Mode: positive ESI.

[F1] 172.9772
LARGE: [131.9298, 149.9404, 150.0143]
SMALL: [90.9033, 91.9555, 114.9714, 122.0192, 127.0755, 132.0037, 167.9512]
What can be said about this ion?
Likely inorganic or metal-containing ion. Eluted at 2.9 min.

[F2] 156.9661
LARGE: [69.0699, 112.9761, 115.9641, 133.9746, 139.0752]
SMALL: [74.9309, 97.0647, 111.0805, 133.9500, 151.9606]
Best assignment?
Likely inorganic or metal-containing ion. Eluted at 2.1 min.

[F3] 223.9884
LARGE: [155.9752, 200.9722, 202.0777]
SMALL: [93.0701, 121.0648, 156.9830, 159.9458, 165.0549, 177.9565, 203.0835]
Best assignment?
Likely metal adduct ion. Eluted at 2.3 min.

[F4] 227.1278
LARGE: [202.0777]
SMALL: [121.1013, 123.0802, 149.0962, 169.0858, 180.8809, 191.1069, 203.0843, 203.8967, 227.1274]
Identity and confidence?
Ion C12H19O4+, likely [M+H]+ of C12H18O4; structure open. Much of the strong signal is not assigned to this ion. Eluted at 2.6 min.

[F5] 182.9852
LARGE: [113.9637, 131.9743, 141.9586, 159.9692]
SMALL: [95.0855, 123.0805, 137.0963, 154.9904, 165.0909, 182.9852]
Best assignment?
Likely inorganic or metal-containing ion. A better scan would help confirm this. Eluted at 2.4 min.

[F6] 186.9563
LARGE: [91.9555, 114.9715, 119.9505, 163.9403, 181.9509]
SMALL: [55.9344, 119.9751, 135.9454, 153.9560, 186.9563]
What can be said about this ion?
Likely inorganic or metal-containing ion. Eluted at 2.8 min.

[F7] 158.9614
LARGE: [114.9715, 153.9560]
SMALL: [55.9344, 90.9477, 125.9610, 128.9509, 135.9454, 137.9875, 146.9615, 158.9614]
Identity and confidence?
Likely inorganic or metal-containing ion. Eluted at 2.3 min.

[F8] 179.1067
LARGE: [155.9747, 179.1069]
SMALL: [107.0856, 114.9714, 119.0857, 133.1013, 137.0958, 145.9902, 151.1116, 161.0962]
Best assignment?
The ion is C11H15O2+. Eluted at 2.8 min.
Annotated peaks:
m/z 107.0856 C8H11+ (loss of C3H4O2)
m/z 119.0857 C9H11+ (loss of C2H4O2)
m/z 133.1013 C10H13+ (loss of CH2O2)
m/z 137.0958 C9H13O+ (loss of C2H2O)
m/z 151.1116 C10H15O+ (loss of CO)
m/z 161.0962 C11H13O+ (loss of H2O)
m/z 179.1069 C11H15O2+ (precursor)

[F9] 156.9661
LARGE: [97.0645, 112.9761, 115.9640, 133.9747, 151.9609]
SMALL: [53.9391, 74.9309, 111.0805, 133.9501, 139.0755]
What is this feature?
Likely inorganic or metal-containing ion. Eluted at 2.5 min.

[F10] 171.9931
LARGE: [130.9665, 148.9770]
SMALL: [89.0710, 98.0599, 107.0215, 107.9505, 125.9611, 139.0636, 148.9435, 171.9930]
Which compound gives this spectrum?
Likely inorganic or metal-containing ion. Eluted at 2.6 min.

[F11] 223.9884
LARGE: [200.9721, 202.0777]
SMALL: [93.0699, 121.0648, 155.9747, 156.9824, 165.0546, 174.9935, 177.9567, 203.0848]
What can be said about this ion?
Likely metal adduct ion. Eluted at 2.7 min.

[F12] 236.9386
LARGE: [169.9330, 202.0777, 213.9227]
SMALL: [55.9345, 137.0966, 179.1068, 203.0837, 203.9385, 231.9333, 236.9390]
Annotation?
Likely inorganic or metal-containing ion. Eluted at 2.8 min.

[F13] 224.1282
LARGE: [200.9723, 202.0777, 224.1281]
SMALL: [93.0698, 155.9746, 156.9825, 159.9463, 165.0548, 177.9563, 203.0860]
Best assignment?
Ion formula probably C12H18NO3+. The call may need more than this one scan. Much of the strong signal is not assigned to this ion. Eluted at 2.3 min.

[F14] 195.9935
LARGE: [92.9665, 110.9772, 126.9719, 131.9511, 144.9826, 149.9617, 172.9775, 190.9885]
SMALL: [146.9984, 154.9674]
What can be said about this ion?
Likely inorganic or metal-containing ion. Eluted at 2.4 min.

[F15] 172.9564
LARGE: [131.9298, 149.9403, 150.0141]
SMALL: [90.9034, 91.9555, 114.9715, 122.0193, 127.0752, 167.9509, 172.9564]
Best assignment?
Likely inorganic or metal-containing ion. Eluted at 2.0 min.

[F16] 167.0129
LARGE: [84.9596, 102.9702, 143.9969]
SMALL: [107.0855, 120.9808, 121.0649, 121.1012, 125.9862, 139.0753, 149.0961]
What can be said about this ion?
Likely inorganic or metal-containing ion. Eluted at 2.3 min.

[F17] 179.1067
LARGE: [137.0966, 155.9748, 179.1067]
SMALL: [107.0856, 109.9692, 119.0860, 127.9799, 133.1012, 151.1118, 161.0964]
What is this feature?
The ion is C11H15O2+. Eluted at 2.4 min.
Annotated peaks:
m/z 107.0856 C8H11+ (loss of C3H4O2)
m/z 119.0860 C9H11+ (loss of C2H4O2)
m/z 133.1012 C10H13+ (loss of CH2O2)
m/z 137.0966 C9H13O+ (loss of C2H2O)
m/z 151.1118 C10H15O+ (loss of CO)
m/z 161.0964 C11H13O+ (loss of H2O)
m/z 179.1067 C11H15O2+ (precursor)

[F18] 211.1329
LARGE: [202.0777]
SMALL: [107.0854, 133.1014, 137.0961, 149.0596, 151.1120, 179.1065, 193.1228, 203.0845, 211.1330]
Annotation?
Ion C12H19O3+, likely [M+H]+ of C12H18O3; structure open. Much of the strong signal is not assigned to this ion. Eluted at 2.5 min.

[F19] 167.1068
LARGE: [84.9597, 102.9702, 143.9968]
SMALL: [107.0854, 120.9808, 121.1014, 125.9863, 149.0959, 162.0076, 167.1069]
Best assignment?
Ion formula probably C10H15O2+. Much of the strong signal is not assigned to this ion. Eluted at 2.6 min.

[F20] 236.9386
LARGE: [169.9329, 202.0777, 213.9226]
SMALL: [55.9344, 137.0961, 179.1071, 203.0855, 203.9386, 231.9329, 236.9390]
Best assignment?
Likely inorganic or metal-containing ion. Eluted at 2.0 min.

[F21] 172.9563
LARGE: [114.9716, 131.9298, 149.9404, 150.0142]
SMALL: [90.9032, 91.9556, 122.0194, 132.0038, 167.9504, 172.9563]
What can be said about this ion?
Likely inorganic or metal-containing ion. Eluted at 2.6 min.

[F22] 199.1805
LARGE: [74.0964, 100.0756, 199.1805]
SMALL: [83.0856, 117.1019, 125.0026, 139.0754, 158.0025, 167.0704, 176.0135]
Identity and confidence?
[M+H]+ of C11H22N2O; a weak lead is 3-cyclohexyl-1,1-diethylurea, CCN(CC)C(=O)NC1CCCCC1 or something close to it. Eluted at 2.5 min.
Annotated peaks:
m/z 74.0964 C4H12N+ (loss of C7H11NO)
m/z 83.0856 C6H11+ (loss of C5H12N2O)
m/z 100.0756 C5H10NO+ (loss of C6H13N)
m/z 117.1019 C5H13N2O+ (loss of C6H10)
m/z 199.1805 C11H23N2O+ (precursor)
Candidates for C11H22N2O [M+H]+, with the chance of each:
3-cyclohexyl-1,1-diethylurea, CCN(CC)C(=O)NC1CCCCC1 47%
none of these 53%

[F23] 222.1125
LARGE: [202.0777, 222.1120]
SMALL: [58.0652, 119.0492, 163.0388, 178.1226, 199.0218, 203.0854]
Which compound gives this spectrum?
Ion formula probably C12H16NO3+. The call may need more than this one scan. Much of the strong signal is not assigned to this ion. Eluted at 2.0 min.

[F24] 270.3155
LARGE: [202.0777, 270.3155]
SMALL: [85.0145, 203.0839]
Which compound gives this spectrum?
Ion formula probably C18H40N+. A better scan would help confirm this. Much of the strong signal is not assigned to this ion. Eluted at 2.7 min.

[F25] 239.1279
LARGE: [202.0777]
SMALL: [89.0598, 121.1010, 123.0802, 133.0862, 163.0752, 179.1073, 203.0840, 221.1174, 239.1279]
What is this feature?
Ion formula probably C13H19O4+. The call may need more than this one scan. Much of the strong signal is not assigned to this ion. Eluted at 2.4 min.

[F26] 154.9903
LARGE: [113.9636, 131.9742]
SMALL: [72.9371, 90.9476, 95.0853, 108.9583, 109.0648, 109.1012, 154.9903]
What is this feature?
Likely inorganic or metal-containing ion. Eluted at 2.0 min.

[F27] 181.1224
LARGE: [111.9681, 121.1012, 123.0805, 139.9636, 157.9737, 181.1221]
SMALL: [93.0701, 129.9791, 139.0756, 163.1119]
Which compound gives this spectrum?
Ion C11H17O2+, likely [M+H]+ of C11H16O2; structure open. Eluted at 2.2 min.
Annotated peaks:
m/z 93.0701 C7H9+ (loss of C4H8O2)
m/z 121.1012 C9H13+ (loss of C2H4O2)
m/z 139.0756 C8H11O2+ (loss of C3H6)
m/z 163.1119 C11H15O+ (loss of H2O)
m/z 181.1221 C11H17O2+ (precursor)
Candidates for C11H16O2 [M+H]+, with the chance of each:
Dihydroactinidiolide, CC1(C)CCCC2(C)OC(=O)C=C12 19%
none of these 81%

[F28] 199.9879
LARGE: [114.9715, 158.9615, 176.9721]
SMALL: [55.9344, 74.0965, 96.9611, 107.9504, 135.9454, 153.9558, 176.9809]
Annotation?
Likely inorganic or metal-containing ion. Eluted at 2.5 min.

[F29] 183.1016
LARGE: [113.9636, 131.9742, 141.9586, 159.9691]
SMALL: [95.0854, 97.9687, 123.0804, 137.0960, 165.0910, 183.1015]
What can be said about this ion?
Likely inorganic or metal-containing ion. A better scan would help confirm this. Eluted at 2.4 min.

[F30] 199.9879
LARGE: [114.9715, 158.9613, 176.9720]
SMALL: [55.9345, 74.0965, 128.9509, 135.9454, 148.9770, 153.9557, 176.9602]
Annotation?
Likely inorganic or metal-containing ion. Eluted at 2.0 min.

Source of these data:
Instrument: Orbitrap Exploris 480
Study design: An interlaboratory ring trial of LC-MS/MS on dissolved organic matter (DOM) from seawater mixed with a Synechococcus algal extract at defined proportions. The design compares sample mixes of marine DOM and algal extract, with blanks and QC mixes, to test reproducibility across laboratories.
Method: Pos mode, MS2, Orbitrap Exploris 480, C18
Run type: blank
Dataset: DOM Interlab Ring Trial LCMS - Lab 26
